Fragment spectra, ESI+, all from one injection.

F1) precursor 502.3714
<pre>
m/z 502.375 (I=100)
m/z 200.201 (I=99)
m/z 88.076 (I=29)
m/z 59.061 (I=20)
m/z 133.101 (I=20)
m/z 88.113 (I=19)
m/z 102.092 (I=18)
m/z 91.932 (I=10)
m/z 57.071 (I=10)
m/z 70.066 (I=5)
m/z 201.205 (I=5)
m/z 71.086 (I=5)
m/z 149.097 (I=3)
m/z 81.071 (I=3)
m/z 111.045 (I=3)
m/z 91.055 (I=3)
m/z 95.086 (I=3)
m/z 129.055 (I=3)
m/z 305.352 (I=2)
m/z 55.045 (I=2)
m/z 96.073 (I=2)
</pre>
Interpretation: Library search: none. Candidate ion formulas, none certain: C27H52NO7+, score 0.14. Low-mass fragments fit 88.113 C5H14N+, 88.076 C4H10NO+, 71.086 C5H11+, 70.066 C4H8N+, 59.061 C2H7N2+, 57.071 C4H9+. Elutes at 4.5 min.

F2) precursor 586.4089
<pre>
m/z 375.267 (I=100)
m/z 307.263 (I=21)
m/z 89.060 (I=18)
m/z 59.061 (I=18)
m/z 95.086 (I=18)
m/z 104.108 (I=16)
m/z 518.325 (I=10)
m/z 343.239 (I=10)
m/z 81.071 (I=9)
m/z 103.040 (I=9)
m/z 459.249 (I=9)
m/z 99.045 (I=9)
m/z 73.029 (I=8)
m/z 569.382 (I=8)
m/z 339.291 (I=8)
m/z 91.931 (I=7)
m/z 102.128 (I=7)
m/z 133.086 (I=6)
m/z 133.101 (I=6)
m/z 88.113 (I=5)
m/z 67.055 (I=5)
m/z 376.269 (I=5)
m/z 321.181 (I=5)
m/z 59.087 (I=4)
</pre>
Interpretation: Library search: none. No confident formula. Low-mass fragments fit 104.108 C5H14NO+, 103.040 C4H7O3+, 102.128 C6H16N+, 95.086 C7H11+, 89.060 C4H9O2+, 88.113 C5H14N+, 81.071 C6H9+, 73.029 C3H5O2+, 67.055 C5H7+, 59.061 C2H7N2+. Elutes at 4.6 min.

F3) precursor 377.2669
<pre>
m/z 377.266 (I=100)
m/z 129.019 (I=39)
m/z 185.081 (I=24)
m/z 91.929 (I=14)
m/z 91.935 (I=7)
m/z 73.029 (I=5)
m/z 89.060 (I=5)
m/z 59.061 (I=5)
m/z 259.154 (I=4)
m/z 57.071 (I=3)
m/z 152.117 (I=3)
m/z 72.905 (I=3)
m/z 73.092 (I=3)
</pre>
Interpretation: Likely the lipid MG 18:2 (C21H38O4, [M+Na]+). Another ion of the same compound would help confirm this. Estimated probability 0.86. Elutes at 4.6 min.
Fragment ions: m/z 377.266 precursor; m/z 185.081 C9H13O4+; m/z 129.019 C5H5O4+; m/z 73.029 C3H5O2+; m/z 57.071 C4H9+

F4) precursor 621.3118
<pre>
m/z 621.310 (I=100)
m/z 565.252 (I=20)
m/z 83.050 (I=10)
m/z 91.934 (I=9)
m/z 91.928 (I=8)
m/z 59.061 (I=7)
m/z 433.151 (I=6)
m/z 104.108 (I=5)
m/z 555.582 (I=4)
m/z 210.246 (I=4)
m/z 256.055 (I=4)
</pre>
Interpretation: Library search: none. No confident formula. Losses from the precursor: C4H8 to 565.252. Low-mass fragments fit 104.108 C5H14NO+, 59.061 C2H7N2+. Elutes at 4.6 min.

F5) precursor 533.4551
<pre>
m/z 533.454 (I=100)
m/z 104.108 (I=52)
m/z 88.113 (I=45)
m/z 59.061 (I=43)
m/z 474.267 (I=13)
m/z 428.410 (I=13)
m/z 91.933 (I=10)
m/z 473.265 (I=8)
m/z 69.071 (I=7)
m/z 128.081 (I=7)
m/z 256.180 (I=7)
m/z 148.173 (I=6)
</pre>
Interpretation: Ion formula C32H62NaO4+; adduct and structure open. Another ion of the same compound would help confirm this. Some main peaks are unassigned, so the spectrum may be mixed. Elutes at 4.6 min.

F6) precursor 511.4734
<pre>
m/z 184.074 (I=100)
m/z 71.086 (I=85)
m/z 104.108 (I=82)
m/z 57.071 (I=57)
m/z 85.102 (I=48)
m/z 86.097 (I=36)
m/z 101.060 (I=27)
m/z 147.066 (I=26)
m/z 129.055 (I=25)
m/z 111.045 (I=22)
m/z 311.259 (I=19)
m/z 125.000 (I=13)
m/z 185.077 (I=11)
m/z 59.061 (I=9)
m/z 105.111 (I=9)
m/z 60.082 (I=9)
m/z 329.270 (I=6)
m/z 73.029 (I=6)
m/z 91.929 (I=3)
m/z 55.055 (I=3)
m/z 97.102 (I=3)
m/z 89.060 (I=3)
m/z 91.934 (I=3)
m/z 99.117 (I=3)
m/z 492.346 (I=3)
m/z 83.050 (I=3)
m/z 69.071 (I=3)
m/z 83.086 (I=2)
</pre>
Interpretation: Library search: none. No confident formula. Low-mass fragments fit 104.108 C5H14NO+, 86.097 C5H12N+, 85.102 C6H13+, 73.029 C3H5O2+, 71.086 C5H11+, 60.082 C3H10N+, 59.061 C2H7N2+, 57.071 C4H9+. Elutes at 4.6 min.

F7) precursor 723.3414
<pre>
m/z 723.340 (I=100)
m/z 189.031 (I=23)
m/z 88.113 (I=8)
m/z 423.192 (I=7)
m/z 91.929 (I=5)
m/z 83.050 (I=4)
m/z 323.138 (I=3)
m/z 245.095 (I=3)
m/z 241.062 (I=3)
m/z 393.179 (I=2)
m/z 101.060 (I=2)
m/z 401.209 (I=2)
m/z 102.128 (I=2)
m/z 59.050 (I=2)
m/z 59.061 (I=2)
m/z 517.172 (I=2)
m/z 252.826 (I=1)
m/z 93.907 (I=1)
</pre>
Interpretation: Ion C35H58NaO10P2+, likely [M+Na]+ of C35H58O10P2; structure open. Another ion of the same compound would help confirm this. Estimated probability 0.70. Elutes at 4.7 min.
Fragment ions: m/z 723.340 precursor; m/z 517.172 C21H36NaO9P2+; m/z 101.060 C5H9O2+; m/z 83.050 C5H7O+; m/z 59.050 C3H7O+

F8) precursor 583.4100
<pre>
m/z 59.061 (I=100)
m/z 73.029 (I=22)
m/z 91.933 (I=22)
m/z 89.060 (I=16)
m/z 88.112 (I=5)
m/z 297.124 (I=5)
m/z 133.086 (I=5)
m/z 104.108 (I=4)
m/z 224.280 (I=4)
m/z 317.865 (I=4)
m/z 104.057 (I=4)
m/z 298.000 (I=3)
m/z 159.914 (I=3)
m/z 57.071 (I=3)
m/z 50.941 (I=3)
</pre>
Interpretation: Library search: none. Candidate ion formulas, none certain: C35H55N2O5+, score 0.18. Low-mass fragments fit 89.060 C4H9O2+, 88.112 C5H14N+, 73.029 C3H5O2+, 59.061 C2H7N2+. Elutes at 4.7 min.

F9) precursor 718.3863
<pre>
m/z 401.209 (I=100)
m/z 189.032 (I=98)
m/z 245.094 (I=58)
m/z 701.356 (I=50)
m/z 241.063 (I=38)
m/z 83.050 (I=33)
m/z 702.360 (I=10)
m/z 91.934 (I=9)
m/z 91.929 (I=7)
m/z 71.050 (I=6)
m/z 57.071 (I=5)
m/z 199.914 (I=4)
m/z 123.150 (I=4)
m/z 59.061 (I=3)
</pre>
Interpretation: Ion C35H62NO10P2+, likely [M+NH4]+ of C35H58O10P2; structure open. Estimated probability 0.75. Elutes at 4.7 min.
Candidates for C35H58O10P2 [M+NH4]+, with the chance of each: COP(=O)(OCC(CO)(CO)COP(=O)(OC)Oc1ccc(C(C)(C)C)cc1C(C)(C)C)Oc1ccc(C(C)(C)C)cc1C(C)(C)C (in silico) (0.13); other (0.87)
Fragment ions: m/z 701.356 C35H59O10P2+ (NH3 lost); m/z 401.209 C20H34O6P+; m/z 245.094 C11H18O4P+; m/z 241.063 C11H14O4P+; m/z 199.914 CNO7P2+; m/z 189.032 C7H10O4P+; m/z 83.050 C5H7O+; m/z 71.050 C4H7O+; m/z 57.071 C4H9+

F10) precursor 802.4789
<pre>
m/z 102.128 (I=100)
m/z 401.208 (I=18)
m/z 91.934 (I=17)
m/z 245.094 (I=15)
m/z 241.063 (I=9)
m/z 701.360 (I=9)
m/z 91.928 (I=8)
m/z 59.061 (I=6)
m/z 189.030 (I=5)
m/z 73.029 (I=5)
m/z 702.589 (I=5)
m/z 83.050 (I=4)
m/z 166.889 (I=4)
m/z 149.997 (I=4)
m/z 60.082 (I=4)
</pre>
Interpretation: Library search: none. No confident formula. Low-mass fragments fit 102.128 C6H16N+, 73.029 C3H5O2+, 59.061 C2H7N2+. Elutes at 4.7 min.

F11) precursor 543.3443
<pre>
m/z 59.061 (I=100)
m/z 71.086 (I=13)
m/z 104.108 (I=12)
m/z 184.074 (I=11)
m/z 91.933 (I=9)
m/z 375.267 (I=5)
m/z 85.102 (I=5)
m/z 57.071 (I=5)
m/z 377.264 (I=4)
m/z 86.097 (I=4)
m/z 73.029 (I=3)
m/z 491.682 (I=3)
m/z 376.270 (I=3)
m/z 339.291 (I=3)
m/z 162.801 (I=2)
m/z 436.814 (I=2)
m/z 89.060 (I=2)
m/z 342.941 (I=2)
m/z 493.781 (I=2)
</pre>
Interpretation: Ion formula probably C27H53NaO7P+. Another ion of the same compound would help confirm this. Some main peaks are unassigned, so the spectrum may be mixed. Elutes at 4.7 min.

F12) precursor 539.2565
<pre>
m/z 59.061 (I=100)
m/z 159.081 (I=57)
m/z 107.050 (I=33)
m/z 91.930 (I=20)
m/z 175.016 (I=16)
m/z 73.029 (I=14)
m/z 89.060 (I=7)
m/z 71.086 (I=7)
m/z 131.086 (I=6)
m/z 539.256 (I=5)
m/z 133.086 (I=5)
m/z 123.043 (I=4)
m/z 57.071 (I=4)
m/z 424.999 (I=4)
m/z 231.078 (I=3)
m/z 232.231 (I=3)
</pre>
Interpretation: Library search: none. Candidate ion formulas, none certain: C21H39N4O12+, score 0.09. Low-mass fragments fit 131.086 C10H11+, 89.060 C4H9O2+, 73.029 C3H5O2+, 71.086 C5H11+, 59.061 C2H7N2+. Elutes at 4.7 min.

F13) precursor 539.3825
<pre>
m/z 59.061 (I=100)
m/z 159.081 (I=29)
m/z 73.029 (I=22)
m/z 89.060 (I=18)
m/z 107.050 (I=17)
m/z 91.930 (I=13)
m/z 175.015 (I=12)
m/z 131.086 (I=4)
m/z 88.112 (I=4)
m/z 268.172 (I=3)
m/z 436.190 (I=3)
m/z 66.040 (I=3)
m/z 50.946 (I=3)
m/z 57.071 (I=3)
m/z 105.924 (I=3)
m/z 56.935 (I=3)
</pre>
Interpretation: A weak lead: LPC 18:1, C26H52NO7P, [M+NH4]+. Another ion of the same compound would help confirm this. Estimated probability 0.54. Elutes at 4.7 min.
Fragment ions: m/z 159.081 C11H11O+; m/z 131.086 C10H11+; m/z 107.050 C7H7O+; m/z 73.029 C3H5O2+; m/z 59.061 C2H7N2+

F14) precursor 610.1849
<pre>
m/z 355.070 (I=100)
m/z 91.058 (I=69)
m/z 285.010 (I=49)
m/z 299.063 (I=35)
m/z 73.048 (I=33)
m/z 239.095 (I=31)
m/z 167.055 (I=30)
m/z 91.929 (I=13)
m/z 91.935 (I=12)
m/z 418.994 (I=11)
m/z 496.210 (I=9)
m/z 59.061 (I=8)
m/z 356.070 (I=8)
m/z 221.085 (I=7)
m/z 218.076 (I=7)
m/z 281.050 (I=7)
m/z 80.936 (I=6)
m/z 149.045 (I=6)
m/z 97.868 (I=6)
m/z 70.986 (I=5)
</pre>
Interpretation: Reads as siloxane background ion. Estimated probability 0.95. Elutes at 4.7 min.

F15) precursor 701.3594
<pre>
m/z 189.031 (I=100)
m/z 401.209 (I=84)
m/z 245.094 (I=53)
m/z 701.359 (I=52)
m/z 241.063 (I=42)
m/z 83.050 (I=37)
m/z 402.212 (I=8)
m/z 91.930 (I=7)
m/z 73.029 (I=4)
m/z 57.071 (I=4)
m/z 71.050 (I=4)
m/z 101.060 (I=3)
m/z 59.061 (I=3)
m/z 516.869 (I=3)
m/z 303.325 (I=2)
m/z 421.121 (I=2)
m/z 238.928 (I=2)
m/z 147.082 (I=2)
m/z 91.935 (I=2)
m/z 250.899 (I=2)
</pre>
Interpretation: Ion formula probably C35H59O10P2+. Estimated probability 0.75. Elutes at 4.8 min.
Fragment ions: m/z 701.359 precursor; m/z 401.209 C20H34O6P+; m/z 245.094 C11H18O4P+; m/z 241.063 C11H14O4P+; m/z 189.031 C7H10O4P+; m/z 83.050 C5H7O+; m/z 73.029 C3H5O2+; m/z 57.071 C4H9+

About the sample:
Source: Homo sapiens
Mass spectrometer: Q-Exactive
Preparation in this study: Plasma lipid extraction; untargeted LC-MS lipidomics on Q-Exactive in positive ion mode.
Material: plasma
Method: positive mode LC-MS, Q-Exactive
Clinical group: early-stage lung cancer
Dataset: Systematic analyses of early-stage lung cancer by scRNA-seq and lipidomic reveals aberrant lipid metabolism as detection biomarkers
